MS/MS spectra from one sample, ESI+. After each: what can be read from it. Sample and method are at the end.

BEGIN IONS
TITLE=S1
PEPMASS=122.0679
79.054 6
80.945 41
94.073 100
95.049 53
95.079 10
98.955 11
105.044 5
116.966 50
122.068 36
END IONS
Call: Mass differences fit CO to 94.073.

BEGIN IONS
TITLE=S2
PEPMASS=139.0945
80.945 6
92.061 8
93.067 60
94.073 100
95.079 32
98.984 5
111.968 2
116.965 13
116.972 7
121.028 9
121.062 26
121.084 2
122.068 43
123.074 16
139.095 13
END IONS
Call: Mass differences fit NH3 to 122.068, CH3NO to 94.073.

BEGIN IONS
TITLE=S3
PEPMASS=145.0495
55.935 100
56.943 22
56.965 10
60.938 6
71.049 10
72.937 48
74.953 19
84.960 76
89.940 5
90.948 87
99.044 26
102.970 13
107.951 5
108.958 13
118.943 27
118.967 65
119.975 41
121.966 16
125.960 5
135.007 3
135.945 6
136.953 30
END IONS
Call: Tentative composition C6H9O4+. This spectrum alone may not be enough to confirm it. Much of the strong signal is not assigned to this ion.

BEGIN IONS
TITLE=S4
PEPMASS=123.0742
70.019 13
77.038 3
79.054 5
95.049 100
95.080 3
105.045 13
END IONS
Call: Unknown.

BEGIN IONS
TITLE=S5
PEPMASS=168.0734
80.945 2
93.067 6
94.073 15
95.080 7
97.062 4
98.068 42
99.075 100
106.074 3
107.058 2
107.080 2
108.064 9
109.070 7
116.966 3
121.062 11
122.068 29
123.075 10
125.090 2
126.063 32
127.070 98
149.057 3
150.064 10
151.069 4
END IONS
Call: Mass differences fit C2H2O to 126.063, CH2O2 to 122.068, C2H2O3 to 94.073.

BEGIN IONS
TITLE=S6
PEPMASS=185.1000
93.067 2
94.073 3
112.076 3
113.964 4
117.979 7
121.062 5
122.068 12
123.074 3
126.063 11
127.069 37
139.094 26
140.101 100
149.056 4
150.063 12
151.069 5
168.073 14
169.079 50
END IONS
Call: Mass differences fit NH3 to 168.073, H2O + NH3 to 150.063, CH2O2 to 139.094.

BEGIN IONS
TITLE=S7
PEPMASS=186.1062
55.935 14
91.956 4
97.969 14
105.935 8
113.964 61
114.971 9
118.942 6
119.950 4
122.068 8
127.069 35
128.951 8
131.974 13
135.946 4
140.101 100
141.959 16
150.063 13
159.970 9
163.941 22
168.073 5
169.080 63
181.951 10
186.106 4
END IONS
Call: Mass differences fit NH3 to 169.080, CH2O2 to 140.101.

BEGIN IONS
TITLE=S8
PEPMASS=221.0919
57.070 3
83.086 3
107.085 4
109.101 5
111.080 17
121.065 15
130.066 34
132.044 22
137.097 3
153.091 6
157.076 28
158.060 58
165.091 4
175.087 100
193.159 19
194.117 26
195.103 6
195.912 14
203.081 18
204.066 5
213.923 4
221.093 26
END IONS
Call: [M+H]+ of C11H12N2O3; best candidate, uncertain: Oxindolylalanine, NC(CC1C(=O)Nc2ccccc21)C(=O)O.
Peak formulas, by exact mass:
  221.093: C11H13N2O3+ (precursor)
  204.066: C11H10NO3+ loss of NH3
  203.081: C11H11N2O2+ loss of H2O
  175.087: C10H11N2O+ loss of CH2O2
  165.091: C10H13O2+ loss of CN2O
  158.060: C10H8NO+ loss of CH5NO2
  157.076: C10H9N2+ loss of CH2O2 + H2O
  153.091: C9H13O2+ loss of C2N2O
  132.044: C8H6NO+ loss of C3H7NO2
  130.066: C9H8N+ loss of C2H5NO3
  121.065: C8H9O+ loss of C3H4N2O2
  111.080: C7H11O+ loss of C4H2N2O2
  109.101: C8H13+ loss of C3N2O3
Possible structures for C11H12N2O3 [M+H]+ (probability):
  Oxindolylalanine, NC(CC1C(=O)Nc2ccccc21)C(=O)O 60%
  O=C(O)C1CC2c3ccccc3NOC2N1 4%
  2-(3-amino-2-oxo-3,4-dihydro-1H-quinolin-4-yl)acetic acid, NC1C(=O)Nc2ccccc2C1CC(=O)O 4%
  O=C(O)C1CC2(O)c3ccccc3NC2N1 3%
  other 29%

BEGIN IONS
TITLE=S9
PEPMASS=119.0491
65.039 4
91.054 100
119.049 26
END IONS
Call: Ion C8H7O+, likely [M+H]+ of C8H6O; structure open.
Peak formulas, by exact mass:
  119.049: C8H7O+ (precursor)
  91.054: C7H7+ loss of CO
Possible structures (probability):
  Benzofuran, c1ccc2occc2c1 as [M+H]+ 33%
  Phenylacetic acid, O=C(O)Cc1ccccc1 as [M+H-H2O]+ 3%
  other 64%

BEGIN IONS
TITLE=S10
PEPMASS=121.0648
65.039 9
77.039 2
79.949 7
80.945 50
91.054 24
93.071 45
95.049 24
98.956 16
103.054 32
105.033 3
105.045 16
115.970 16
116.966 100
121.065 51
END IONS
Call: Tentative composition C8H9O+.

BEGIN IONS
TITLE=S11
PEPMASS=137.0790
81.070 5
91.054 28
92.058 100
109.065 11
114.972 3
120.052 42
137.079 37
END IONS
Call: Mass differences fit NH3 to 120.052, CH3NO to 92.058.

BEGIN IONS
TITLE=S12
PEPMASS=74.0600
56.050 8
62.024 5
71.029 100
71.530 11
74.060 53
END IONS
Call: Composition C3H8NO+; not identified further. Much of the strong signal is not assigned to this ion.

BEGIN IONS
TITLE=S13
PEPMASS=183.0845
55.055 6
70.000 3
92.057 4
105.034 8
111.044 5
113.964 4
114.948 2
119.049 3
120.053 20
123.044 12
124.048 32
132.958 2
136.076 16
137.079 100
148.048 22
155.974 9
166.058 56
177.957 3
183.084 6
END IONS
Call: Formula candidates: C5H12N4NaO2+ (57% of fragment height). If right, neutral C5H12N4O2, [M+Na]+. Assuming C5H12N4NaO2+: main product ions: 166.058 C5H9N3NaO2+, 137.079 C4H10N4Na+, 124.048 C3H7N3NaO+, 120.053 C4H7N3Na+. Mass differences fit NH3 to 166.058, H2O + NH3 to 148.048, CH2O2 to 137.079.

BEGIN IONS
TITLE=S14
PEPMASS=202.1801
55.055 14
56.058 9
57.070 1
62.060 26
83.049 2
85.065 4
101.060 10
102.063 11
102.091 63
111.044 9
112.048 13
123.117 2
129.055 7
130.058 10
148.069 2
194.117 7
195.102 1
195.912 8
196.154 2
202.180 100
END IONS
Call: [M+H]+ of C11H23NO2, probably 4-Hydroxy-1-(2-hydroxyethyl)-2,2,6,6-tetramethylpiperidine, CC1(C)CC(O)CC(C)(C)N1CCO.
Peak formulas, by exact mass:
  202.180: C11H24NO2+ (precursor)
  102.091: C5H12NO+ loss of C6H12O
  101.060: C5H9O2+ loss of C6H15N
  85.065: C5H9O+ loss of C6H15NO
  62.060: C2H8NO+ loss of C9H16O
  55.055: C4H7+ loss of C7H17NO2
Possible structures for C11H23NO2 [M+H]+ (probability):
  4-Hydroxy-1-(2-hydroxyethyl)-2,2,6,6-tetramethylpiperidine, CC1(C)CC(O)CC(C)(C)N1CCO 71%
  other 29%

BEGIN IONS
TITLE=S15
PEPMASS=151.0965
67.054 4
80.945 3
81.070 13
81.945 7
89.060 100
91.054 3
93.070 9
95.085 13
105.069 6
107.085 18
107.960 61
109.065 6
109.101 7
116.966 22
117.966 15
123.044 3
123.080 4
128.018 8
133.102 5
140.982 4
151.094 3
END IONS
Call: Ion C6H15O4+, likely [M+H]+ of C6H14O4; structure open.

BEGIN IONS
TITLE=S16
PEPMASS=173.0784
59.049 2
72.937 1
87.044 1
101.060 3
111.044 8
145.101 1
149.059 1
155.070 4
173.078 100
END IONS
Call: Small ions: 101.060 C5H9O2+, 87.044 C4H7O2+, 59.049 C3H7O+.

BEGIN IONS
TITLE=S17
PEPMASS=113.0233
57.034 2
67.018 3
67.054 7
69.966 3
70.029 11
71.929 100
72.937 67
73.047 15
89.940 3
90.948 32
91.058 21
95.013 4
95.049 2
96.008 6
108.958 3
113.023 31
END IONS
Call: Tentative composition C5H5O3+. This spectrum alone may not be enough to confirm it. Much of the strong signal is not assigned to this ion.

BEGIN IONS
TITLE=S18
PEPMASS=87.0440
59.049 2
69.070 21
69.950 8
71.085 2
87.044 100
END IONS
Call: Tentative composition C4H7O2+.

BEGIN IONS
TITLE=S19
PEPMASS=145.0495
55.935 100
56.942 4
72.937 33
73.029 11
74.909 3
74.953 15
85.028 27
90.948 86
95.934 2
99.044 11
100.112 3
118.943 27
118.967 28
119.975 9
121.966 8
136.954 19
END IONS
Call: Tentative composition C6H9O4+. This spectrum alone may not be enough to confirm it. Much of the strong signal is not assigned to this ion.

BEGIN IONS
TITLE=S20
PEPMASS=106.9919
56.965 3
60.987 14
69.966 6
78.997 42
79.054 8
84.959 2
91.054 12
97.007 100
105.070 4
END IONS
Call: Probably not a sample metabolite as such: aluminium adduct ion, AlCH4O4+.

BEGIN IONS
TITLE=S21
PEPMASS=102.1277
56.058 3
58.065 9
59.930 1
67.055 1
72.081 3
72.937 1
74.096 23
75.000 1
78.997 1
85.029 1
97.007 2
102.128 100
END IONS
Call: [M+H]+ of C6H15N, probably Triethylamine, CCN(CC)CC. Class: Organonitrogen compounds.
Peak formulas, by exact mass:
  102.128: C6H16N+ (precursor)
  74.096: C4H12N+ loss of C2H4
  72.081: C4H10N+ loss of C2H6
  58.065: C3H8N+ loss of C3H8
Possible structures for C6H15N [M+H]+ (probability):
  Triethylamine, CCN(CC)CC 75%
  other 25%

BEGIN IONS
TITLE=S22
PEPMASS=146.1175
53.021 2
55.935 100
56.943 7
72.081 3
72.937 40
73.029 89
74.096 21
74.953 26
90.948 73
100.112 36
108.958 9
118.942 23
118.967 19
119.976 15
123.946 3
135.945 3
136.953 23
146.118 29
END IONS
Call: Composition C7H16NO2+; not identified further. Much of the strong signal is not assigned to this ion.
